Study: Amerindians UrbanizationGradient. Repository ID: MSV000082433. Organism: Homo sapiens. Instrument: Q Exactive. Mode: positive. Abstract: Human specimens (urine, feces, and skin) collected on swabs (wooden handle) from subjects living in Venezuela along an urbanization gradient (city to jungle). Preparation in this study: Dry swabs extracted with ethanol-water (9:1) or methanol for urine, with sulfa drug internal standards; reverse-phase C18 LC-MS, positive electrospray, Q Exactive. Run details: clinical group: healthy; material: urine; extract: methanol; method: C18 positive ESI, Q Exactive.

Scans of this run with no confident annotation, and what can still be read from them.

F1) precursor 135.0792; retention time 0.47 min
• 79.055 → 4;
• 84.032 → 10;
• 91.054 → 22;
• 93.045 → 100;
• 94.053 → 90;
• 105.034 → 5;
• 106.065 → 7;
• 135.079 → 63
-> Low-mass fragments fit 106.065 C7H8N+, 93.045 C5H5N2+, 91.054 C7H7+. Possible markers: 91.054 (benzyl or tropylium). No formula scored well. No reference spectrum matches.

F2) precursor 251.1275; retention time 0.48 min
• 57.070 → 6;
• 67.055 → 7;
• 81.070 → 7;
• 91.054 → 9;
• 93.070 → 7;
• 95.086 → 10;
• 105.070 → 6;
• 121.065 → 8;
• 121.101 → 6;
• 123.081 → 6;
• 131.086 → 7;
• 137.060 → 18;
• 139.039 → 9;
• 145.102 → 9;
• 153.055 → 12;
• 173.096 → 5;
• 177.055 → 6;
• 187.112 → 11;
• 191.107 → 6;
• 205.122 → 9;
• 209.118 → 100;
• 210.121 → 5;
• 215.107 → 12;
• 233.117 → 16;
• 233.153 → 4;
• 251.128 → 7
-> Likely magnesium adduct ion: MgC14H17N3+.

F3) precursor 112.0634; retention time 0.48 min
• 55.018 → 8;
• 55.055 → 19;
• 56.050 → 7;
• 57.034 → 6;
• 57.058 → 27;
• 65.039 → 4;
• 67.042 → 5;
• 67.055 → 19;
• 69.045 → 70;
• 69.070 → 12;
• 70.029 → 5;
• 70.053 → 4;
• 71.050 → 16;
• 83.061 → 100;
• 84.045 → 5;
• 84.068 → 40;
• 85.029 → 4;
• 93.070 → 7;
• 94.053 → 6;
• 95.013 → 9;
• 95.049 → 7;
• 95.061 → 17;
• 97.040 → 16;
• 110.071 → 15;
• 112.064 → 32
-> Mass differences fit CO to 84.068. Low-mass fragments fit 97.040 C4H5N2O+, 95.061 C5H7N2+, 83.061 C4H7N2+, 71.050 C4H7O+, 70.029 C3H4NO+, 69.045 C3H5N2+, 67.055 C5H7+, 57.034 C3H5O+, 56.050 C3H6N+, 55.055 C4H7+, 55.018 C3H3O+. No formula scored well. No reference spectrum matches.

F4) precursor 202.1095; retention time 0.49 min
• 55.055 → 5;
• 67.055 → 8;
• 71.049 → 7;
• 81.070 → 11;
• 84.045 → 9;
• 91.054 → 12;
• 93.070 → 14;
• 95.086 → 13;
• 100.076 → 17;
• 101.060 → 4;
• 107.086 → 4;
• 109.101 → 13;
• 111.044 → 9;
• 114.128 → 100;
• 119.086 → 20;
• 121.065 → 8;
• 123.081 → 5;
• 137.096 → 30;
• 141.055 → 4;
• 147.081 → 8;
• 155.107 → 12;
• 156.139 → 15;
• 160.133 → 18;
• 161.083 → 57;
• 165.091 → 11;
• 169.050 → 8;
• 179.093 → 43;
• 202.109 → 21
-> The ion is C10H12N5+. This scan alone may not settle the call. Much of the strong signal is not assigned to this ion.

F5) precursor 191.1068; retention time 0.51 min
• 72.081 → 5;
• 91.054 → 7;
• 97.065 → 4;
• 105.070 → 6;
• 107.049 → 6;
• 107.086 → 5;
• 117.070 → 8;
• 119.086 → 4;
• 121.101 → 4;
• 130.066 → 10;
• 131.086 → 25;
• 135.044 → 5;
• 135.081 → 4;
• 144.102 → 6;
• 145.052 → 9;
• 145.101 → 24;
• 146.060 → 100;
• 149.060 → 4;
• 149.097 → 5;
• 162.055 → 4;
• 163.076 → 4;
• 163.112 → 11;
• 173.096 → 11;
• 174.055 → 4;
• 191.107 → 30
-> The ion is C12H15O2+. Much of the strong signal is not assigned to this ion.

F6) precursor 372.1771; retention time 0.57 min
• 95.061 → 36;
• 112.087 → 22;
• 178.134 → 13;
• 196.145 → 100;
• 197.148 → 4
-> Mass differences fit C6H8O6 to 196.145. Low-mass fragments fit 95.061 C5H7N2+. Candidate ion formulas, none certain: C16H26N3O7+ (92% of fragment height); C17H30N3O2S2+ (92% of fragment height). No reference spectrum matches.

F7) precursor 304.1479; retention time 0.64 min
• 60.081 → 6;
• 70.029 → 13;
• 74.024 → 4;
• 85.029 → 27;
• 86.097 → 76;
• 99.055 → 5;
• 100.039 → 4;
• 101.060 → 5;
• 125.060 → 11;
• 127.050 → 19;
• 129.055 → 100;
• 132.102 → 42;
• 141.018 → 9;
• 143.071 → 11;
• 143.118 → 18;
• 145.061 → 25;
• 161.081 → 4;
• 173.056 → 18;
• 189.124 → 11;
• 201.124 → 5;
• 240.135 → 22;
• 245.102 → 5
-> Low-mass fragments fit 86.097 C5H12N+, 85.029 C4H5O2+, 70.029 C3H4NO+, 60.081 C3H10N+. Possible markers: 86.097 (leucine or isoleucine immonium), 85.029 (the acylcarnitine marker). No formula scored well. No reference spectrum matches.

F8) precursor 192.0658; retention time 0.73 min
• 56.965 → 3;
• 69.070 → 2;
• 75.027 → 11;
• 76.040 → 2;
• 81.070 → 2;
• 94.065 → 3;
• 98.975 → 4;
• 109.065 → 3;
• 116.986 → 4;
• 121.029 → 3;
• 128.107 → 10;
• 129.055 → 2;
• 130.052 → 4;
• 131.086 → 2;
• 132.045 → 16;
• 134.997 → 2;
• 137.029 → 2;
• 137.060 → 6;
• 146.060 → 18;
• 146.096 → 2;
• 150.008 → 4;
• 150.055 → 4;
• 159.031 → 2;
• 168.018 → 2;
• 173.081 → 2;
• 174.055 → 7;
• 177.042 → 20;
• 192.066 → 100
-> Ion C10H10NO3+, likely [M+H]+ of C10H9NO3; structure open.
Peak formulas, by exact mass: 76.040 C2H6NO2+ | 94.065 C6H8N+ (loss of C4H2O3) | 109.065 C7H9O+ (loss of C3HNO2) | 121.029 C7H5O2+ (loss of C3H5NO) | 132.045 C8H6NO+ (loss of C2H4O2) | 137.060 C8H9O2+ (loss of C2HNO) | 146.060 C9H8NO+ (loss of CH2O2) | 150.055 C8H8NO2+ (loss of C2H2O) | 159.031 C9H5NO2+• | 174.055 C10H8NO2+ (loss of H2O) | 177.042 C9H7NO3+• | 192.066 C10H10NO3+ (precursor)
Candidates for C10H9NO3 [M+H]+, with the chance of each: 0.26 (2-oxo-2,3-dihydro-1H-indol-3-yl)acetic acid, O=C(O)CC1C(O)=Nc2ccccc21 | 0.04 3,4-dihydroxy-1-methylquinolin-2(1h)-one, Cn1c(=O)c(O)c(O)c2ccccc21 | 0.70 not listed

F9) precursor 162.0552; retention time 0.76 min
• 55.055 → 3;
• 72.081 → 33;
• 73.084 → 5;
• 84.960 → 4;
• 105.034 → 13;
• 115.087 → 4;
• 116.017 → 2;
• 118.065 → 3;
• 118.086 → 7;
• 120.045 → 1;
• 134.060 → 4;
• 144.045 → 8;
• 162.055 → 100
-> Best ion formula, uncertain: C9H8NO2+.

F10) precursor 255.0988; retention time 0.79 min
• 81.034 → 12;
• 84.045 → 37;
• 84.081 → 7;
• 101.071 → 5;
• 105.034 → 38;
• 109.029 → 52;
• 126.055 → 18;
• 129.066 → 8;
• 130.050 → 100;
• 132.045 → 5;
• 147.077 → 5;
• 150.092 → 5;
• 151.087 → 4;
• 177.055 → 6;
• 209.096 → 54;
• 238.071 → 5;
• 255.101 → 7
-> Ion C16H15O3+, likely [M+H]+ of C16H14O3; structure open.
Peak formulas, by exact mass: 81.034 C5H5O+ | 105.034 C7H5O+ | 109.029 C6H5O2+ | 177.055 C10H9O3+ (loss of C6H6) | 209.096 C15H13O+ (loss of CH2O2) | 255.101 C16H15O3+ (precursor)

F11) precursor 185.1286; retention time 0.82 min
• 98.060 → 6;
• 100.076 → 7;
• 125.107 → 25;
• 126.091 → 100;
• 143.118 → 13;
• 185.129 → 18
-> [M+H]+ of C9H16N2O2; a weak lead is N-[3-(2-oxopyrrolidin-1-yl)propyl]acetamide, CC(=O)NCCCN1CCCC1=O or something close to it. Likely class: Pyrrolidines.
Peak formulas, by exact mass: 98.060 C5H8NO+ (loss of C4H9NO) | 100.076 C5H10NO+ (loss of C4H7NO) | 125.107 C7H13N2+ (loss of C2H4O2) | 126.091 C7H12NO+ (loss of C2H5NO) | 143.118 C7H15N2O+ (loss of C2H2O) | 185.129 C9H17N2O2+ (precursor)
Candidates for C9H16N2O2 [M+H]+, with the chance of each: 0.45 N-[3-(2-oxopyrrolidin-1-yl)propyl]acetamide, CC(=O)NCCCN1CCCC1=O | 0.55 not listed

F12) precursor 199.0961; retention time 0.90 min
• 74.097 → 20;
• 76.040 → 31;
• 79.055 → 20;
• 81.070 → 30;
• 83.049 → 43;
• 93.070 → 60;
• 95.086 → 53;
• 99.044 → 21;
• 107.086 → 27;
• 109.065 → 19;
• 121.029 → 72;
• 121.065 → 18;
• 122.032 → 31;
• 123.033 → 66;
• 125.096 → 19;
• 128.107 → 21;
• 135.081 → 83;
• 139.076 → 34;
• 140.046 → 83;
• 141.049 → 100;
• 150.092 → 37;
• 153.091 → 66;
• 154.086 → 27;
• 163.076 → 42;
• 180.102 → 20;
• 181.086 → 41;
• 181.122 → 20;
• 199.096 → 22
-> Ion C10H15O4+, likely [M+H]+ of C10H14O4; structure open.
Peak formulas, by exact mass: 79.055 C6H7+ | 81.070 C6H9+ | 83.049 C5H7O+ | 93.070 C7H9+ | 95.086 C7H11+ | 99.044 C5H7O2+ | 107.086 C8H11+ (loss of C2H4O4) | 109.065 C7H9O+ (loss of C3H6O3) | 121.029 C7H5O2+ (loss of C3H10O2) | 121.065 C8H9O+ (loss of C2H6O3) | 125.096 C8H13O+ (loss of C2H2O3) | 135.081 C9H11O+ (loss of CH2O2 + H2O) | 139.076 C8H11O2+ (loss of C2H4O2) | 153.091 C9H13O2+ (loss of CH2O2) | 163.076 C10H11O2+ (loss of 2 H2O) | 181.086 C10H13O3+ (loss of H2O) | 199.096 C10H15O4+ (precursor)

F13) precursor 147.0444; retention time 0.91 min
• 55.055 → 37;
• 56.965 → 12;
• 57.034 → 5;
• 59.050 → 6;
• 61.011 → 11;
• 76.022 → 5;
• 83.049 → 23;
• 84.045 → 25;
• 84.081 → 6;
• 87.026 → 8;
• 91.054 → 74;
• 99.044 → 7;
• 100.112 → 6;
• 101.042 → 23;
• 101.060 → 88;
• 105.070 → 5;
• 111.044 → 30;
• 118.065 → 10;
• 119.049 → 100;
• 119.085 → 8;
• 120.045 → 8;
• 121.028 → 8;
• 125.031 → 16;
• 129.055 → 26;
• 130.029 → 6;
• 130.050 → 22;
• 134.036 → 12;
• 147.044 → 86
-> The ion is C9H7O2+.

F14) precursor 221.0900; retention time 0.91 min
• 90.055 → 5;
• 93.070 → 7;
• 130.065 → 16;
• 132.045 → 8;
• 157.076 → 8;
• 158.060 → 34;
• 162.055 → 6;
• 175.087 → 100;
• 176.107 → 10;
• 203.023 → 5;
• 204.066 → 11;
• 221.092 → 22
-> Ion C11H13N2O3+, likely [M+H]+ of C11H12N2O3; structure open.
Peak formulas, by exact mass: 90.055 C3H8NO2+ | 93.070 C7H9+ | 130.065 C9H8N+ (loss of C2H5NO3) | 132.045 C8H6NO+ (loss of C3H7NO2) | 157.076 C10H9N2+ (loss of CH2O2 + H2O) | 158.060 C10H8NO+ (loss of CH5NO2) | 162.055 C9H8NO2+ (loss of C2H5NO) | 175.087 C10H11N2O+ (loss of CH2O2) | 204.066 C11H10NO3+ (loss of NH3) | 221.092 C11H13N2O3+ (precursor)

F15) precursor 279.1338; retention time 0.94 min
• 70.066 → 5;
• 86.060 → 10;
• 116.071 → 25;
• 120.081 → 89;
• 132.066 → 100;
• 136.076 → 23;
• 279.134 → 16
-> [M+H]+ of C14H18N2O4; a weak lead is tyrosyl-proline, NC(Cc1ccc(O)cc1)C(=O)N1CCCC1C(=O)O or something close to it. Likely class: Carboxylic acids and derivatives.
Peak formulas, by exact mass: 70.066 C4H8N+ | 86.060 C4H8NO+ | 116.071 C5H10NO2+ | 120.081 C8H10N+ | 132.066 C5H10NO3+ | 136.076 C8H10NO+ | 279.134 C14H19N2O4+ (precursor)
Candidates for C14H18N2O4 [M+H]+, with the chance of each: 0.64 tyrosyl-proline, NC(Cc1ccc(O)cc1)C(=O)N1CCCC1C(=O)O | 0.04 NC(Cc1ccccc1)C(=O)N1CC(O)CC1C(=O)O | 0.32 not listed
